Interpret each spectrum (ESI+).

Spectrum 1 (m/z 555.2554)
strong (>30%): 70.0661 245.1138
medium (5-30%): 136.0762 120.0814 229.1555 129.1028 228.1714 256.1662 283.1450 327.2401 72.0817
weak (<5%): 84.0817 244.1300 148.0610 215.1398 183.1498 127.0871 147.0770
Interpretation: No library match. Formula: undetermined. Low-mass fragments fit 136.0762 C8H10NO+, 129.1028 C6H13N2O+, 120.0814 C8H10N+. RT 219 s.

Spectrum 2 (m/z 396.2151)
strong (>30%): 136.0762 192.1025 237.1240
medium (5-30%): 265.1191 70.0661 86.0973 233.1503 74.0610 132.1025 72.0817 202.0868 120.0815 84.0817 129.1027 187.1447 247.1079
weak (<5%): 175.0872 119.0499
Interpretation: [M+H]+ of C19H29N3O6; a weak lead is Tyr-Leu-Thr, CC(C)CC(NC(=O)C(N)Cc1ccc(O)cc1)C(=O)NC(C(=O)O)C(C)O or something close to it. Confidence 0.51. RT 228 s.
Peak assignments: m/z 70.0661 C4H8N+; m/z 72.0817 C4H10N+; m/z 74.0610 C3H8NO+; m/z 84.0817 C5H10N+; m/z 86.0973 C5H12N+; m/z 119.0499 C8H7O+; m/z 120.0815 C8H10N+; m/z 129.1027 C6H13N2O+; m/z 132.1025 C6H14NO2+; m/z 136.0762 C8H10NO+; m/z 175.0872 C10H11N2O+; m/z 187.1447 C9H19N2O2+; m/z 192.1025 C11H14NO2+; m/z 202.0868 C12H12NO2+ loss of C7H18N2O4; m/z 233.1503 C10H21N2O4+ loss of C9H9NO2; m/z 237.1240 C12H17N2O3+ loss of C7H13NO3; m/z 247.1079 C13H15N2O3+ loss of C6H15NO3; m/z 265.1191 C13H17N2O4+ loss of C6H13NO2

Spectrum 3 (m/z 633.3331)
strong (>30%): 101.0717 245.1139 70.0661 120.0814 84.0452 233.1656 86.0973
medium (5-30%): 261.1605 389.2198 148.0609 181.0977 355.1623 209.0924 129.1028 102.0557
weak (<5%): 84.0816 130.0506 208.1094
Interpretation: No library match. Formula: undetermined. Low-mass fragments fit 148.0609 C5H10NO4+, 129.1028 C6H13N2O+, 120.0814 C8H10N+, 102.0557 C4H8NO2+, 101.0717 C4H9N2O+, 86.0973 C5H12N+, 84.0452 C4H6NO+. RT 231 s.

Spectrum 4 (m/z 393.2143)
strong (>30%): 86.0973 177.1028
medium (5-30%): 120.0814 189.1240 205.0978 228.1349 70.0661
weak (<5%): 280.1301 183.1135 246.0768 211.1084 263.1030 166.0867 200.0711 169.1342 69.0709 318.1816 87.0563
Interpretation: [M+H]+ of C19H28N4O5; a weak lead is Leu-Asn-Phe, CC(C)CC(N)C(=O)NC(CC(N)=O)C(=O)NC(Cc1ccccc1)C(=O)O or something close to it. Confidence 0.52. RT 250 s.
Peak assignments: m/z 70.0661 C4H8N+; m/z 86.0973 C5H12N+; m/z 120.0814 C8H10N+; m/z 177.1028 C10H13N2O+; m/z 189.1240 C8H17N2O3+; m/z 205.0978 C11H13N2O2+ loss of C8H16N2O3; m/z 228.1349 C10H18N3O3+ loss of C9H11NO2; m/z 280.1301 C13H18N3O4+ loss of C6H11NO
Possible structures for C19H28N4O5 [M+H]+ (probability): Leu-Asn-Phe, CC(C)CC(N)C(=O)NC(CC(N)=O)C(=O)NC(Cc1ccccc1)C(=O)O, p=0.30; Ile-Asn-Phe, CCC(C)C(N)C(=O)NC(CC(N)=O)C(=O)NC(Cc1ccccc1)C(=O)O, p=0.10; other, p=0.60

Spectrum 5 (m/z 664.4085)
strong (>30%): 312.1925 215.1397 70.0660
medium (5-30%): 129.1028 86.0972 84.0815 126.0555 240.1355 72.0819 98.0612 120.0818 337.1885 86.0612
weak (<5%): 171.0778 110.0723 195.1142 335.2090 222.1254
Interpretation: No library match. Formula: undetermined. Low-mass fragments fit 129.1028 C6H13N2O+, 126.0555 C6H8NO2+, 120.0818 C8H10N+, 86.0972 C5H12N+, 84.0815 C5H10N+. RT 270 s.

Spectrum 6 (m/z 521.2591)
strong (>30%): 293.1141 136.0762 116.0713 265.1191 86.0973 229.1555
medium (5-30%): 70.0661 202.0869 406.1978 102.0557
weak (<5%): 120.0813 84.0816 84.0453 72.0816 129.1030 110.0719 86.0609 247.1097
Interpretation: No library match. Formula: undetermined. Low-mass fragments fit 136.0762 C8H10NO+, 116.0713 C5H10NO2+, 102.0557 C4H8NO2+, 86.0973 C5H12N+. RT 279 s.

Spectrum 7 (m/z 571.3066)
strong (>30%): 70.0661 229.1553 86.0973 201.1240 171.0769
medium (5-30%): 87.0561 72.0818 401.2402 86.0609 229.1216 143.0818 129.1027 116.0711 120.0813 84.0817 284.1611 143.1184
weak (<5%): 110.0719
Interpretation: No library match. Formula: undetermined. Low-mass fragments fit 171.0769 C7H11N2O3+, 143.1184 C7H15N2O+, 143.0818 C6H11N2O2+, 129.1027 C6H13N2O+, 120.0813 C8H10N+, 116.0711 C5H10NO2+, 87.0561 C3H7N2O+, 86.0973 C5H12N+, 86.0609 C4H8NO+, 84.0817 C5H10N+. RT 289 s.

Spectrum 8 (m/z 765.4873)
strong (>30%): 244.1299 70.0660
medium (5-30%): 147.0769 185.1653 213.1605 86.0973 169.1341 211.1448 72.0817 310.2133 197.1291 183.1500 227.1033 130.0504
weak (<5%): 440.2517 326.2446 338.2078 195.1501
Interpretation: C37H65N8O9+; most likely C37H64N8O9 as [M+H]+. No structure assigned. Confidence 0.76. RT 328 s.
Peak assignments: m/z 70.0660 C4H8N+; m/z 72.0817 C4H10N+; m/z 86.0973 C5H12N+; m/z 130.0504 C5H8NO3+; m/z 147.0769 C5H11N2O3+; m/z 169.1341 C9H17N2O+; m/z 183.1500 C10H19N2O+; m/z 185.1653 C10H21N2O+; m/z 197.1291 C10H17N2O2+; m/z 211.1448 C11H19N2O2+; m/z 213.1605 C11H21N2O2+; m/z 227.1033 C10H15N2O4+; m/z 244.1299 C10H18N3O4+; m/z 310.2133 C16H28N3O3+; m/z 440.2517 C20H34N5O6+

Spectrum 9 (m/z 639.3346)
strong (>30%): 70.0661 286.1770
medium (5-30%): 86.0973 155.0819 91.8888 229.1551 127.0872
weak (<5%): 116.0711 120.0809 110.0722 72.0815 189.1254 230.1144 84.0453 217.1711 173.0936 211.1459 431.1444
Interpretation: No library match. Formula: undetermined. Low-mass fragments fit 155.0819 C7H11N2O2+, 127.0872 C6H11N2O+, 86.0973 C5H12N+. RT 383 s.

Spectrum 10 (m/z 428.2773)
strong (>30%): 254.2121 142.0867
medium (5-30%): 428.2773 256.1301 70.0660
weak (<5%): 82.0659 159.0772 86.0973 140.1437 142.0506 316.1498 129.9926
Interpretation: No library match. Tentative formulas, best first: C21H38N3O6+, score 0.66. If right, neutral C21H37N3O6, [M+H]+. If C21H38N3O6+: fragments: 256.1301 C11H18N3O4+, 254.2121 C15H28NO2+, 159.0772 C6H11N2O3+, 142.0867 C7H12NO2+, 82.0659 C5H8N+, 70.0660 C4H8N+. RT 397 s.

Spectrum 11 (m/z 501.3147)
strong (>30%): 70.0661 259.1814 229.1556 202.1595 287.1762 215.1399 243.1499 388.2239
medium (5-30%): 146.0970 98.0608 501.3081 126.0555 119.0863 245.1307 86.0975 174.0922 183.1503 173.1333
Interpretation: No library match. Formula: undetermined. Low-mass fragments fit 173.1333 C13H17+, 146.0970 C10H12N+, 126.0555 C6H8NO2+, 119.0863 C9H11+, 98.0608 C5H8NO+. RT 428 s.

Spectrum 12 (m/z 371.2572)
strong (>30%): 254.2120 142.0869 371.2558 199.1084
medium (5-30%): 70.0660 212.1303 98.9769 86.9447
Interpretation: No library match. Formula: undetermined. Low-mass fragments fit 142.0869 C7H12NO2+, 70.0660 C4H8N+. RT 431 s.

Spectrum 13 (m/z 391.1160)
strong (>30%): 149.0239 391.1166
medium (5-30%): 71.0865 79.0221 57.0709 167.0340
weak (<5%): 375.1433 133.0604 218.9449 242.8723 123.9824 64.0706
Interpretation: C21H20NaO6+; most likely C21H20O6 as [M+Na]+. No structure assigned. Confidence 0.90. RT 500 s.
Peak assignments: m/z 57.0709 C4H9+; m/z 71.0865 C5H11+; m/z 149.0239 C8H5O3+; m/z 167.0340 C8H7O4+; m/z 391.1166 precursor
Possible structures for C21H20O6 [M+Na]+ (probability): curcumin, COc1cc(C=CC(=O)CC(=O)C=Cc2ccc(O)c(OC)c2)ccc1O, p=0.18; other, p=0.82

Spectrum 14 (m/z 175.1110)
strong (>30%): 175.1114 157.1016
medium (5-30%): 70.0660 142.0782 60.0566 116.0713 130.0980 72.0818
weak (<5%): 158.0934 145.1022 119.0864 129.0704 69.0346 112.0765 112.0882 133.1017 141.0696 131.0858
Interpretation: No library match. Formula: undetermined. Mass differences fit H2O to 157.1016. Low-mass fragments fit 157.1016 C12H13+. RT 589 s.

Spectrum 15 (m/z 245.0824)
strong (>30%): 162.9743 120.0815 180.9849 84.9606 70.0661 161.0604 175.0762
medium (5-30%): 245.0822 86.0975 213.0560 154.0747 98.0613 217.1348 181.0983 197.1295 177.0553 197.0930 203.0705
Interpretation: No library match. Formula: undetermined. Mass differences fit CH4O to 213.0560. RT 624 s.

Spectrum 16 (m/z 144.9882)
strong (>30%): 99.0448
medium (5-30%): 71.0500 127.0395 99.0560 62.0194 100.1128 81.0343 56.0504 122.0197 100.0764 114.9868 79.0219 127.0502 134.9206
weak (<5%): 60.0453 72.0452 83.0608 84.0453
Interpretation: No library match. Formula: undetermined. RT 902 s.

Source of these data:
Organism: Akkermansia muciniphila
MS platform: Q Exactive
Method: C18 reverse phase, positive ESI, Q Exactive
Time: 18 h
Strain: ATCC BAA-835
Extract: methanol-water 4:1
Treatment: chemical mixture added
Title: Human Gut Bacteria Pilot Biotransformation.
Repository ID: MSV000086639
